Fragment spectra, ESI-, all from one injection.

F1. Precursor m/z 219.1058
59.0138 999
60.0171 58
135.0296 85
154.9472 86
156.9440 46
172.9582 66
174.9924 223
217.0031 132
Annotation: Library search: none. Ranked ion formulas (unconfirmed): C10H19O3S- (score 0.20, explains 29%). Small ions: 59.0138 C2H3O2-. The spectrum may be mixed. RT = 72 s Collision energy 30.

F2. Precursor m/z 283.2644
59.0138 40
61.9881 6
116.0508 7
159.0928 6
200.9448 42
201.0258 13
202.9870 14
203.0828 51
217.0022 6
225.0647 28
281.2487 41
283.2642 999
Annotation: Ion formula C18H35O2-; adduct and structure open. RT = 68 s Collision energy 30.

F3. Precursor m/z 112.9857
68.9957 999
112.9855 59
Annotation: [M-H]- of C2HF3O2; best candidate, uncertain: Trifluoroacetic acid, O=C(O)C(F)(F)F. Likely class: Carboxylic acids and derivatives. (p = 0.69). RT = 65 s Collision energy 30.
Peak assignments: m/z 68.9957 CF3- (loss of CO2); m/z 112.9855 precursor
Structure candidates for C2HF3O2 [M-H]-, most likely first: Trifluoroacetic acid, O=C(O)C(F)(F)F: 69%; something else: 31%

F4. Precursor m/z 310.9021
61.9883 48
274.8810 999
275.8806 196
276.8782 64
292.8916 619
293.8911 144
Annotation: Likely inorganic or metal-containing ion. (p = 0.80). RT = 72 s Collision energy 30.

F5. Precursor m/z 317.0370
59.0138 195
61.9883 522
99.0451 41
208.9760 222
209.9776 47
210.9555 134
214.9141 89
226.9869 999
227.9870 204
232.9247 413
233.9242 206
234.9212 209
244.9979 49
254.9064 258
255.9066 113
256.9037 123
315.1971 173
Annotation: Likely inorganic or metal-containing ion. (p = 0.80). RT = 69 s Collision energy 30.

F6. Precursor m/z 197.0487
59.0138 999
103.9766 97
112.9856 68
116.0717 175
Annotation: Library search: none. Ranked ion formulas (unconfirmed): C6H13O5S- (score 0.38, explains 45%); C8H10N2O2P- (score 0.11, explains 50%). Small ions: 59.0138 C2H3O2-. RT = 66 s Collision energy 30.

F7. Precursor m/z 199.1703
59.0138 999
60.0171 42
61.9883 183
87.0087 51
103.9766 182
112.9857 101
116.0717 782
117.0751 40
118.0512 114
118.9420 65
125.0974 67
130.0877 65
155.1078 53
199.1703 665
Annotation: Ion formula C12H23O2-; adduct and structure open. RT = 70 s Collision energy 30.

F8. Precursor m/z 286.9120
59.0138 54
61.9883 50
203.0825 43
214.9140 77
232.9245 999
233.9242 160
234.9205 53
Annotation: Likely inorganic or metal-containing ion. (p = 0.80). RT = 69 s Collision energy 30.

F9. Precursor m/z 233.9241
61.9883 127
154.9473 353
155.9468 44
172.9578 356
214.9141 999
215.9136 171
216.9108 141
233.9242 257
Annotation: Likely inorganic or metal-containing ion. (p = 0.80) The spectrum may be mixed. RT = 70 s Collision energy 30.

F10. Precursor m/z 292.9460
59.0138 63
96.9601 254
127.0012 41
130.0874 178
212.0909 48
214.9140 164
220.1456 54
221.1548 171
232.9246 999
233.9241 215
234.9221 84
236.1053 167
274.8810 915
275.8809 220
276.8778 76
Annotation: Likely inorganic or metal-containing ion. (p = 0.80) The spectrum may be mixed. RT = 70 s Collision energy 30.

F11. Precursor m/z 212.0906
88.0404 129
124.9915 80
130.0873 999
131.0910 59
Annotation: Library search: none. Formula: undetermined. Small ions: 130.0873 C6H12NO2-, 88.0404 C3H6NO2-. RT = 68 s Collision energy 30.

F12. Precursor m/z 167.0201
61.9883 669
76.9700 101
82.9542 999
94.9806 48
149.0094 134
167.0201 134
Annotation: Reads as magnesium adduct ion (MgC3H10NO3Cl-). (p = 0.72). RT = 67 s Collision energy 30.

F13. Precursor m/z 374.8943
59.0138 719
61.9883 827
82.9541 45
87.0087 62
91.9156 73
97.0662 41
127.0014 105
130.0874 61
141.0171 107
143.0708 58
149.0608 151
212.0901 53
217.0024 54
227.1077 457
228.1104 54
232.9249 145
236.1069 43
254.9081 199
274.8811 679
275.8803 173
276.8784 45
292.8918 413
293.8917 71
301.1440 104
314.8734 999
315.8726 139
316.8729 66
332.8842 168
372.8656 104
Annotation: Likely inorganic or metal-containing ion. (p = 0.80). RT = 65 s Collision energy 30.

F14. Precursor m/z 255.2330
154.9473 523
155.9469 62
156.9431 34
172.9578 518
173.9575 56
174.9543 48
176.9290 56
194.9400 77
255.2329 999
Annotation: Ion formula C16H31O2-; adduct and structure open. Some main peaks are unassigned, so the spectrum may be mixed. RT = 67 s Collision energy 30.

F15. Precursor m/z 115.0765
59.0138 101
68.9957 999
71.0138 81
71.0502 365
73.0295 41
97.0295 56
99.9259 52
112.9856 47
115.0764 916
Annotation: C6H11O2-; most likely C6H12O2 as [M-H]-. No structure assigned. RT = 67 s Collision energy 30.

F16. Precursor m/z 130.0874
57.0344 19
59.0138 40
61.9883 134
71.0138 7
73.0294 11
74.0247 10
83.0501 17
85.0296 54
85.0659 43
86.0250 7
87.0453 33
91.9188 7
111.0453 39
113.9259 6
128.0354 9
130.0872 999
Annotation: Ion formula C6H12NO2-; adduct and structure open. Likely class: Carboxylic acids and derivatives. (p = 1.00). RT = 65 s Collision energy 30.
Peak assignments: m/z 57.0344 C3H5O- (loss of C3H7NO); m/z 59.0138 C2H3O2- (loss of C4H9N); m/z 71.0138 C3H3O2- (loss of C3H9N); m/z 73.0294 C3H5O2- (loss of C3H7N); m/z 74.0247 C2H4NO2- (loss of C4H8); m/z 83.0501 C5H7O- (loss of CH5NO); m/z 85.0296 C4H5O2- (loss of C2H7N); m/z 85.0659 C5H9O- (loss of CH3NO); m/z 86.0250 C3H4NO2- (loss of C3H8); m/z 87.0453 C4H7O2- (loss of C2H5N); m/z 130.0872 precursor

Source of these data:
Sample origin: Homo sapiens
Acquired on: Thermo Q Exactive Orbitrap
Clinical group: healthy control
Material: blood serum
Sample: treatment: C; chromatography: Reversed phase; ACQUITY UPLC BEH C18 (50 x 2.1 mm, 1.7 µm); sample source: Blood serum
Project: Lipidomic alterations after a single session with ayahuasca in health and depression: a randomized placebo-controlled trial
